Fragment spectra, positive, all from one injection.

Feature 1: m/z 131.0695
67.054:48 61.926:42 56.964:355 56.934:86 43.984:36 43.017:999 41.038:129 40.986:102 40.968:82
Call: Likely Mevalolactone, CC1(O)CCOC(=O)C1 (C6H10O3, [M+H]+). Class: Lactones. This scan alone may not settle the call. tR 29 s.
Possible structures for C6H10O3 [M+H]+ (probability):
- Mevalolactone, CC1(O)CCOC(=O)C1: 0.71
- 3-oxobutan-2-yl acetate, CC(=O)OC(C)C(C)=O: 0.06
- 3-Oxohexanoic acid, CCCC(=O)CC(=O)O: 0.04
- other: 0.19
Fragment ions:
- m/z 67.054 C5H7+ loss of CH2O2 + H2O
- m/z 43.017 C2H3O+ loss of C4H8O2
- m/z 41.038 C3H5+ loss of C3H6O3

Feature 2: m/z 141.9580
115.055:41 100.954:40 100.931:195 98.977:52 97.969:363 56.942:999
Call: Reads as inorganic or metal-containing ion. tR 19 s.

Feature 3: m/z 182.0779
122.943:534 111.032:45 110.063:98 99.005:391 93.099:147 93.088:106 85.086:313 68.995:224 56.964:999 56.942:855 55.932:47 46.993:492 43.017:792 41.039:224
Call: Composition C7H13NNaO3+; not identified further. This ion alone may not settle the call. Much of the strong signal is not assigned to this ion. tR 31 s.

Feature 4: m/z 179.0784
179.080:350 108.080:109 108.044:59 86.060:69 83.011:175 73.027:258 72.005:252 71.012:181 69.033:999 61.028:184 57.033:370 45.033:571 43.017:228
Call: Likely formula C7H12N2O2 ([M+Na]+, ion C7H12N2NaO2+). This ion alone may not settle the call. tR 27 s.
Fragment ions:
- m/z 179.080 C7H12N2NaO2+ (precursor)
- m/z 108.044 C6H6NO+ loss of CH6NNaO
- m/z 86.060 C4H8NO+ loss of C3H4NNaO
- m/z 73.027 C3H5O2+
- m/z 69.033 C4H5O+
- m/z 61.028 C2H5O2+
- m/z 57.033 C3H5O+
- m/z 45.033 C2H5O+
- m/z 43.017 C2H3O+

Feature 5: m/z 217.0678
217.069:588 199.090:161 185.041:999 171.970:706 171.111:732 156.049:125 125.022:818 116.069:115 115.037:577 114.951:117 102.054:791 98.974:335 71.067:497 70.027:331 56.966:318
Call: Composition C7H14NaO6+; not identified further. This scan alone may not settle the call. Much of the strong signal is not assigned to this ion. tR 25 s.

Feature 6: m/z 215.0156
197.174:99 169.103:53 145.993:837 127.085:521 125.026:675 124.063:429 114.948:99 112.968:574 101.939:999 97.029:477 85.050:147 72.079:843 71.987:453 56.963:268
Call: Ion formula probably C6H8NaO7+. This scan alone may not settle the call. Much of the strong signal is not assigned to this ion. tR 30 s.

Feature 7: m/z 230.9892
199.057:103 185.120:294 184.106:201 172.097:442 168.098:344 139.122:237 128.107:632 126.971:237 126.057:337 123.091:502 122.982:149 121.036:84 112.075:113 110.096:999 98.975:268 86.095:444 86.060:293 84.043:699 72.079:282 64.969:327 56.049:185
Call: No confident match or formula. tR 27 s.

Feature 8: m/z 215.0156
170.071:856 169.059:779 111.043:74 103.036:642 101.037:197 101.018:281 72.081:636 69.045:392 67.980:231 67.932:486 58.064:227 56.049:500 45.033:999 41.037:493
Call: Composition C6H8NaO7+; not identified further. This scan alone may not settle the call. Much of the strong signal is not assigned to this ion. tR 28 s.

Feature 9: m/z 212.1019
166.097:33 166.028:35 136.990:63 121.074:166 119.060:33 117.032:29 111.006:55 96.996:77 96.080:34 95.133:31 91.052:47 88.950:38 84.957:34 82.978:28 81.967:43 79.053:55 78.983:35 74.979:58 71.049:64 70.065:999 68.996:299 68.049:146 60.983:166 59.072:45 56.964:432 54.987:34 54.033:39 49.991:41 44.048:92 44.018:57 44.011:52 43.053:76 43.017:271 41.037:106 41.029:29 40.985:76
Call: Likely formula C9H13N3O3 ([M+H]+, ion C9H14N3O3+). This scan alone may not settle the call. tR 29 s.
Fragment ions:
- m/z 121.074 C7H9N2+ loss of C2H5NO3
- m/z 111.006 C5H3O3+
- m/z 79.053 C6H7+
- m/z 71.049 C4H7O+
- m/z 70.065 C4H8N+
- m/z 68.996 C3HO2+
- m/z 68.049 C4H6N+
- m/z 44.048 C2H6N+
- m/z 44.011 CH2NO+
- m/z 43.053 C3H7+
- m/z 43.017 C2H3O+
- m/z 41.037 C3H5+

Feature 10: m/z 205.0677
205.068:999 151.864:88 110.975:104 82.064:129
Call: Composition C6H14NaO6+; not identified further. This ion alone may not settle the call. tR 19 s.

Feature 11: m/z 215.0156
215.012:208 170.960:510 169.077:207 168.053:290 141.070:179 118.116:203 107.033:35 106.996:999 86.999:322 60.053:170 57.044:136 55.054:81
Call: Composition C6H8NaO7+; not identified further. This scan alone may not settle the call. Much of the strong signal is not assigned to this ion. tR 28 s.

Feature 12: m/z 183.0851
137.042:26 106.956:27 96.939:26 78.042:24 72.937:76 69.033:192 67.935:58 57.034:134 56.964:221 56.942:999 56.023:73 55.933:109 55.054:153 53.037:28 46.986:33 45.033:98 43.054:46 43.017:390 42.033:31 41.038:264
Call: Composition C6H15O6+; not identified further. This scan alone may not settle the call. Much of the strong signal is not assigned to this ion. tR 27 s.

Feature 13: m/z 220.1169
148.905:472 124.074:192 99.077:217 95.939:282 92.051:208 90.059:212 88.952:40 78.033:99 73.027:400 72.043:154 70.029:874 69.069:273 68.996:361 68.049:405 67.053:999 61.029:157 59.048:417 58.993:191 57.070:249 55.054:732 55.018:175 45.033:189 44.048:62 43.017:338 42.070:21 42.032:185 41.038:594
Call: Likely pantothenic acid, CC(C)(CO)C(O)C(=O)NCCC(=O)O (C9H17NO5, [M+H]+). tR 31 s.
Possible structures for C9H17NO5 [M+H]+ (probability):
- pantothenic acid, CC(C)(CO)C(O)C(=O)NCCC(=O)O: 0.80
- 3-[(3,5-dihydroxy-3-methylpentanoyl)amino]propanoic acid, CC(O)(CCO)CC(=O)NCCC(=O)O: 0.03
- other: 0.17
Fragment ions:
- m/z 124.074 C7H10NO+ loss of C2H8O4
- m/z 92.051 C6H6N+
- m/z 78.033 C5H4N+
- m/z 73.027 C3H5O2+
- m/z 72.043 C3H6NO+
- m/z 70.029 C3H4NO+
- m/z 69.069 C5H9+
- m/z 68.996 C3HO2+
- m/z 68.049 C4H6N+
- m/z 67.053 C5H7+
- m/z 61.029 C2H5O2+
- m/z 59.048 C3H7O+
- m/z 57.070 C4H9+
- m/z 55.054 C4H7+
- m/z 55.018 C3H3O+
- m/z 45.033 C2H5O+
- m/z 44.048 C2H6N+
- m/z 43.017 C2H3O+
- m/z 42.032 C2H4N+
- m/z 41.038 C3H5+

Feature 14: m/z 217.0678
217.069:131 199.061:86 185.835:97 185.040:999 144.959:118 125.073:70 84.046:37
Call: Likely formula C7H14O6 ([M+Na]+, ion C7H14NaO6+). This scan alone may not settle the call. tR 22 s.
Possible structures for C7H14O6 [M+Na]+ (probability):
- Methyl beta-galactoside, COC1OC(CO)C(O)C(O)C1O: 0.05
- methyl alpha-fructofuranoside, COC1(CO)OC(CO)C(O)C1O: 0.03
- 3-O-Methyl-d-glucose, COC(C(O)C=O)C(O)C(O)CO: 0.03
- other: 0.89
Fragment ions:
- m/z 217.069 C7H14NaO6+ (precursor)
- m/z 185.040 C6H10NaO5+ loss of CH4O

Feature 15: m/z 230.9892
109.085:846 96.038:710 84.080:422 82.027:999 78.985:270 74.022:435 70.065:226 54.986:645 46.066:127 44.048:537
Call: Small ions: 74.022 C2H4NO2+. tR 27 s.

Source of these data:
Organism or sample type: Penicillium atrosanguineum
MS platform: 6545 Q-TOF LC/MS
Strain: 34669
Genotype: wild type
Medium: PDB Difco
Extract: methanol 1:1
Time: 11 days
Title: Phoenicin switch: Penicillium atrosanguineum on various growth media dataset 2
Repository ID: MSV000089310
